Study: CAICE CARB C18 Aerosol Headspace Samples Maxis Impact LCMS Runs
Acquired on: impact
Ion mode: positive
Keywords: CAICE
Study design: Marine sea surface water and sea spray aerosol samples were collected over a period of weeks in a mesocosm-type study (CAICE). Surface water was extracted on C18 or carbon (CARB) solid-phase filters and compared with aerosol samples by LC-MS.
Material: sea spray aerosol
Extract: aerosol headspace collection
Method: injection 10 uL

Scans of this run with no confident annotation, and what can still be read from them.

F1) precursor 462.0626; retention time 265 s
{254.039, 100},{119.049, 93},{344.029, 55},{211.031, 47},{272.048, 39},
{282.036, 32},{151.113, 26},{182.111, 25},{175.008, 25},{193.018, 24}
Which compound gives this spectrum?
Unknown.

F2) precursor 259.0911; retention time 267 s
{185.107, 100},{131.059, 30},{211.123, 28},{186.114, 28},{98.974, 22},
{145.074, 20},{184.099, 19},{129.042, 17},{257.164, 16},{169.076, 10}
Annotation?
Candidate ion formulas, none certain: C14H15N2OS+ (score 0.10, explains 67%).

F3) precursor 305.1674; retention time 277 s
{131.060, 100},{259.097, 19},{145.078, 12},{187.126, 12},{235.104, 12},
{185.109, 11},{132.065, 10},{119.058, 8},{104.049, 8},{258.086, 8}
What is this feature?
Candidate ion formulas, none certain: C17H25N2OS+ (score 0.12, explains 62%).

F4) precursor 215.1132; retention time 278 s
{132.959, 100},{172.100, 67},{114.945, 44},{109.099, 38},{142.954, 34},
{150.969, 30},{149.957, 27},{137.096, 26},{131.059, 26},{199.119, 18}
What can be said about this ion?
No annotation.

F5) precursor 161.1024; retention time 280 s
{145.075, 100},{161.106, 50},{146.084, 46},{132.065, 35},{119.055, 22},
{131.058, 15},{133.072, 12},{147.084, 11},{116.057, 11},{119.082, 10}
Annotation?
Neutral losses: C2H4 to 133.072, C3H6 to 119.055.

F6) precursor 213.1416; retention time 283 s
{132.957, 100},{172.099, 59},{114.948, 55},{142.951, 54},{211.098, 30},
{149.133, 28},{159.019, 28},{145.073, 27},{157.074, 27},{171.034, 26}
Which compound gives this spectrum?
Small ions: 149.133 C11H17+.

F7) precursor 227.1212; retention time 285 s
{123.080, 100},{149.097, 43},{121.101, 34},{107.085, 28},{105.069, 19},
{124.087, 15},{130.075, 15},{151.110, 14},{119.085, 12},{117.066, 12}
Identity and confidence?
Candidate ion formulas, none certain: C11H19N2OS+ (score 0.13, explains 75%).

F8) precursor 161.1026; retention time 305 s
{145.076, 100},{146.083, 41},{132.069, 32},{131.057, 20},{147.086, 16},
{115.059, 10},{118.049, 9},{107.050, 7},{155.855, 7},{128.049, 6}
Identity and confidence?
Small ions: 118.049 C4H8NO3+.

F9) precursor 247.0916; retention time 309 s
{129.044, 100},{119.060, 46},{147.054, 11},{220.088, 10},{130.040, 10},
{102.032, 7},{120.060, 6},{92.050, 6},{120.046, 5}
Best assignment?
Candidate ion formulas, none certain: C9H15N2O6+ (score 0.66, explains 81%); C13H15N2OS+ (score 0.17, explains 83%). Top candidate: [M+H]+ of C9H14N2O6. Assuming C9H15N2O6+: main product ions: 147.054 C8H7N2O+, 129.044 C8H5N2+, 120.046 C7H6NO+, 119.060 C7H7N2+, 102.032 C7H4N+, 92.050 C6H6N+.

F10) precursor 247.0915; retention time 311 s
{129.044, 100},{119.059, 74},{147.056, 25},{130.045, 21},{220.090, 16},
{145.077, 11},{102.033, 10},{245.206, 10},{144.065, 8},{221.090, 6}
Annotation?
Candidate ion formulas, none certain: C9H15N2O6+ (score 0.45, explains 70%); C13H15N2OS+ (score 0.08, explains 70%).

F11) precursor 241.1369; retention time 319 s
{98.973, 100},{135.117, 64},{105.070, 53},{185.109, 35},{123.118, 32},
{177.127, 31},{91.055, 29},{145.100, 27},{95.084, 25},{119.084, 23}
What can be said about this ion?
Small ions: 123.118 C9H15+.

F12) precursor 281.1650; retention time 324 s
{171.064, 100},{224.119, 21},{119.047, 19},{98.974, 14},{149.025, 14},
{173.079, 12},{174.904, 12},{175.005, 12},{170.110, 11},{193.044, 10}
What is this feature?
No annotation.

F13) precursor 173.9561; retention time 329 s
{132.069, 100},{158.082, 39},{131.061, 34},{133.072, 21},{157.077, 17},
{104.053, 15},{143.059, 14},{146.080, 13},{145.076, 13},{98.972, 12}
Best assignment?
Not annotated.

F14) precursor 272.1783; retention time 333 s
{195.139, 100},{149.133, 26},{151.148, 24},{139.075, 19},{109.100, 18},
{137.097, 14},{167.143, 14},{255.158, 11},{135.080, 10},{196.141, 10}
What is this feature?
Candidate ion formulas, none certain: C14H27NO2P+ (score 0.10, explains 88%). Small ions: 149.133 C11H17+.

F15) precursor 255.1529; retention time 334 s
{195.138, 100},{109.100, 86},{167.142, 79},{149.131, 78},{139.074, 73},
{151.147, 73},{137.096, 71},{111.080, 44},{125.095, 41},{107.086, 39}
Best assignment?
Unknown.

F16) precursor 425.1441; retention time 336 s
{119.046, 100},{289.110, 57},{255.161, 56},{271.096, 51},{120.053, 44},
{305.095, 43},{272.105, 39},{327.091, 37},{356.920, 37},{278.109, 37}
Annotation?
Unassigned.

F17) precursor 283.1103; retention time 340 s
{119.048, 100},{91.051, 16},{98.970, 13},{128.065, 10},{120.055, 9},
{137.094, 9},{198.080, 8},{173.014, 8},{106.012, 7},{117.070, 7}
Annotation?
Candidate ion formulas, none certain: C13H19N2O3S+ (score 0.11, explains 74%).

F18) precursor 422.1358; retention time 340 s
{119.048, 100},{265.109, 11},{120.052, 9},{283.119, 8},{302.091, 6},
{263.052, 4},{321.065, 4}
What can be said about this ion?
Candidate ion formulas, none certain: C19H24N3O6S+ (score 0.24, explains 96%).

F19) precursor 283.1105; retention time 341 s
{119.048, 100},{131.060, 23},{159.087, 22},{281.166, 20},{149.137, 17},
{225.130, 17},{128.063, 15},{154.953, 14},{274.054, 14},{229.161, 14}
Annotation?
Unknown.

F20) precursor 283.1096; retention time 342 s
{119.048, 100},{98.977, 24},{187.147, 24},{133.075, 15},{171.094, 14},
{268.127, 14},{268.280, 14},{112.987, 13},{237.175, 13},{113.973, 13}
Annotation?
Candidate ion formulas, none certain: C13H19N2O3S+ (score 0.10, explains 37%).

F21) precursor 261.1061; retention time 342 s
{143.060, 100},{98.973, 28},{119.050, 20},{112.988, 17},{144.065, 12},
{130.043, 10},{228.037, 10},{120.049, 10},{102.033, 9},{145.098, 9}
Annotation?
Candidate ion formulas, none certain: C10H17N2O6+ (score 0.19, explains 61%).

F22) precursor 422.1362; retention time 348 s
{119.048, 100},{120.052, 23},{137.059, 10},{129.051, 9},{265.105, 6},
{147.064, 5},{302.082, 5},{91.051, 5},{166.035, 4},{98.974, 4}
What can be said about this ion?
Candidate ion formulas, none certain: C19H24N3O6S+ (score 0.22, explains 94%).

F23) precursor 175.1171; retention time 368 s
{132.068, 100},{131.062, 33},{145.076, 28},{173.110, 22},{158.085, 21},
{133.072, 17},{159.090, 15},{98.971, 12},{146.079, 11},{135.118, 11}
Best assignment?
Not annotated.

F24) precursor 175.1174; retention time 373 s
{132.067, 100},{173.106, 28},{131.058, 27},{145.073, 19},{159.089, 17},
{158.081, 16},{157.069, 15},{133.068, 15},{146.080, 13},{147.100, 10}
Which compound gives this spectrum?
Small ions: 146.080 C6H12NO3+.

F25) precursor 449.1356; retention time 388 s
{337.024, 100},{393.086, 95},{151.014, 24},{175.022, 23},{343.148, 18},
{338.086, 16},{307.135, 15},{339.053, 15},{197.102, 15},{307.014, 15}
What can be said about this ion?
Candidate ion formulas, none certain: C21H25N2O7S+ (score 0.09, explains 88%).

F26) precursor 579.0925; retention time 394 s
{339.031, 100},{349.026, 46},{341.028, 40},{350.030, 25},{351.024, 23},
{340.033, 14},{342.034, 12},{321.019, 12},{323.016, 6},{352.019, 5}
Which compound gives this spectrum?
Candidate ion formulas, none certain: C21H27N2O13S2+ (score 0.13, explains 86%); C29H23O11S+ (score 0.11, explains 84%).

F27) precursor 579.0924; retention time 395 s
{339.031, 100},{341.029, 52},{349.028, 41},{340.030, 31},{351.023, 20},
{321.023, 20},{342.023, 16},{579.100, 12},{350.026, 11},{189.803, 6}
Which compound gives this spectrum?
Candidate ion formulas, none certain: C25H23O16+ (score 0.32, explains 84%).

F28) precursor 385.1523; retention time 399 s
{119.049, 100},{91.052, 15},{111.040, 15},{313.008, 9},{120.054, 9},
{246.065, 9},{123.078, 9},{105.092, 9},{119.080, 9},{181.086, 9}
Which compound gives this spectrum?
Small ions: 119.080 C4H11N2O2+, 105.092 C5H13O2+.

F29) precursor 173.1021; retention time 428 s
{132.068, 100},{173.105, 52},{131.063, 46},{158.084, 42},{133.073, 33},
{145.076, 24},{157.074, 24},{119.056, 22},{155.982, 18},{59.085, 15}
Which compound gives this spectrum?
No confident match or formula.

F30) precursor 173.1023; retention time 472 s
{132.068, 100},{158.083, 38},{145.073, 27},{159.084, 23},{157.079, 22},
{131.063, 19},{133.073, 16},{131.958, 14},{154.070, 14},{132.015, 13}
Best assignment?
Neutral losses: C2H4 to 145.073.

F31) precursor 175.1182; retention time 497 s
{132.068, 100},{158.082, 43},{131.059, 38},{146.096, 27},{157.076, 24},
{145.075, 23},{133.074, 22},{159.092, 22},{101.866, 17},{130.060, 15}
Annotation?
Neutral losses: C2H7N to 130.060.

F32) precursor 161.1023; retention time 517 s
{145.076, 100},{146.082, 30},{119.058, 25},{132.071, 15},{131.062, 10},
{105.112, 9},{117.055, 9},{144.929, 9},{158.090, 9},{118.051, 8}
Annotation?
Small ions: 105.112 C3H13N4+.

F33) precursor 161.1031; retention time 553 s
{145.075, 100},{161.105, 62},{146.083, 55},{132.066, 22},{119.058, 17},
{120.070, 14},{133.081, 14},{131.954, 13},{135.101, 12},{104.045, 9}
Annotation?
Neutral losses: C3H6 to 119.058.

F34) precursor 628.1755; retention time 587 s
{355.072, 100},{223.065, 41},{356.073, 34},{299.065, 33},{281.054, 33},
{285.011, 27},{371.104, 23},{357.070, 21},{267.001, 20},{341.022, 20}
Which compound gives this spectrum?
Candidate ion formulas, none certain: C27H35NO14P+ (score 0.09, explains 100%).
